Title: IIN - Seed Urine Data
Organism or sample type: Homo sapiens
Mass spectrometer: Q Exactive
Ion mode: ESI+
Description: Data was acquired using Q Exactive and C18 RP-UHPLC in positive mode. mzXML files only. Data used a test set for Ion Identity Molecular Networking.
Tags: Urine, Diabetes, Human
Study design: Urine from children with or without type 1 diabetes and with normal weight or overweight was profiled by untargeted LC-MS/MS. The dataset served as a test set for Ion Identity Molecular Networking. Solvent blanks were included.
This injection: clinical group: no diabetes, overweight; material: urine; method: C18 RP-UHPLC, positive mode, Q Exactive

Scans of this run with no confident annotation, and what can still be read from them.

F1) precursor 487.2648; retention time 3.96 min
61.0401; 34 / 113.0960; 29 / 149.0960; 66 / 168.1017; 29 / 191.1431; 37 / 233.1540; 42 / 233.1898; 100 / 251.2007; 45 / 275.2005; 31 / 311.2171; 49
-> Fragments with one fitting formula: 149.0960 C10H13O+, 113.0960 C7H13O+. Tentative formulas, best first: C23H39N2O9+ (score 0.43, explains 91%). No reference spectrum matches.

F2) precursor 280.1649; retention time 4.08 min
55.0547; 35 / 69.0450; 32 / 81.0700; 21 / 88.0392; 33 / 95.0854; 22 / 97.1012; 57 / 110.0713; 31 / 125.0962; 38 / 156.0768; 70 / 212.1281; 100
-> Tentative formulas, best first: C14H22N3O3+ (score 0.68, explains 97%). The first would be C14H21N3O3 as [M+H]+. Assuming C14H22N3O3+: fragments: 212.1281 C11H18NO3+, 156.0768 C6H10N3O2+, 125.0962 C8H13O+, 110.0713 C5H8N3+, 97.1012 C7H13+, 95.0854 C7H11+, 88.0392 C3H6NO2+, 81.0700 C6H9+, 69.0450 C3H5N2+, 55.0547 C4H7+. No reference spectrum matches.

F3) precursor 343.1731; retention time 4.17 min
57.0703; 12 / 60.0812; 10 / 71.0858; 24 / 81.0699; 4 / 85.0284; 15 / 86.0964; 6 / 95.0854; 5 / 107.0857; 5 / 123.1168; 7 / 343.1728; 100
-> Fragments with one fitting formula: 123.1168 C9H15+, 107.0857 C8H11+, 95.0854 C7H11+, 86.0964 C5H12N+, 85.0284 C4H5O2+, 81.0699 C6H9+, 71.0858 C5H11+, 60.0812 C3H10N+, 57.0703 C4H9+. Often a marker: 86.0964 (leucine or isoleucine immonium), 85.0284 (the acylcarnitine marker); isomers are possible. Formula: undetermined. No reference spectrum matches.

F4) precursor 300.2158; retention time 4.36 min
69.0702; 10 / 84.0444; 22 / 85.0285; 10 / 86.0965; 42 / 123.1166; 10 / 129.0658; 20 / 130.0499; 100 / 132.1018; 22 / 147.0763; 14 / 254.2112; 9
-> Tentative composition C16H30NO4+. This scan alone may not settle the call. Confidence 0.75.
Annotated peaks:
254.2112 = C15H28NO2+ loss of CH2O2
132.1018 = C6H14NO2+ loss of C10H16O2
130.0499 = C5H8NO3+ loss of C11H22O
123.1166 = C9H15+ loss of C7H15NO4
86.0965 = C5H12N+
85.0285 = C4H5O2+
84.0444 = C4H6NO+
69.0702 = C5H9+

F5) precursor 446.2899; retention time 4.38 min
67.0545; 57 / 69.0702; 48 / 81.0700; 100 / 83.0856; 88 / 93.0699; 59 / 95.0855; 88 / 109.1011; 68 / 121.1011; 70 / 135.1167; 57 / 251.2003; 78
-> Ion formula C26H40NO5+; adduct and structure open. This scan alone may not settle the call. Confidence 0.96.
Annotated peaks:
251.2003 = C16H27O2+ loss of C10H13NO3
135.1167 = C10H15+
121.1011 = C9H13+
109.1011 = C8H13+
95.0855 = C7H11+
93.0699 = C7H9+
83.0856 = C6H11+
81.0700 = C6H9+
69.0702 = C5H9+
67.0545 = C5H7+

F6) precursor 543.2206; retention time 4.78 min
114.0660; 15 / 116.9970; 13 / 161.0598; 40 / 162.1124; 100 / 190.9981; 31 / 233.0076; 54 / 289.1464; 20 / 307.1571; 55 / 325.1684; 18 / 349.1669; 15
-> Fragments with one fitting formula: 162.1124 C7H16NO3+, 114.0660 C4H8N3O+. Formula: undetermined. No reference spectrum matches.

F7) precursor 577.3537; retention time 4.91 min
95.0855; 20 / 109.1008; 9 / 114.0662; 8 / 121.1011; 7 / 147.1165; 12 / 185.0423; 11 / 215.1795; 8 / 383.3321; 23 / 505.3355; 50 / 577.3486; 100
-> Fragments with one fitting formula: 147.1165 C11H15+, 121.1011 C9H13+, 114.0662 C4H8N3O+, 109.1008 C8H13+, 95.0855 C7H11+. Formula: undetermined. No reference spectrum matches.

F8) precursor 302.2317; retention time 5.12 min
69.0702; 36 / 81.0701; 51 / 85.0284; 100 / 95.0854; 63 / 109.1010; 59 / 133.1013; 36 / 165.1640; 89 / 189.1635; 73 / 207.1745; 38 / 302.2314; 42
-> Tentative composition C16H32NO4+. Confidence 0.72.
Annotated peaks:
302.2314 = precursor
207.1745 = C14H23O+ loss of C2H9NO3
189.1635 = C14H21+ loss of C2H11NO4
165.1640 = C12H21+ loss of C4H11NO4
133.1013 = C10H13+ loss of C6H19NO4
109.1010 = C8H13+ loss of C8H19NO4
95.0854 = C7H11+
85.0284 = C4H5O2+
81.0701 = C6H9+
69.0702 = C5H9+
